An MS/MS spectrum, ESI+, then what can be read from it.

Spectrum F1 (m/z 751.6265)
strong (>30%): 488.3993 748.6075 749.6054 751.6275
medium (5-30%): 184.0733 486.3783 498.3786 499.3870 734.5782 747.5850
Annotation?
Best ion formula, uncertain: C45H84NO7+. The selected precursor is its M+1 isotope peak. Observed at 570 s.

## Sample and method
Instrument: maXis
Study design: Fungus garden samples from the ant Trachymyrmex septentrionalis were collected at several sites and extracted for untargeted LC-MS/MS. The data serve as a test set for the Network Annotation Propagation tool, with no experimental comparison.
This injection: run type: blank; method: C18 reversed phase, ESI, maXis Q-TOF
Dataset: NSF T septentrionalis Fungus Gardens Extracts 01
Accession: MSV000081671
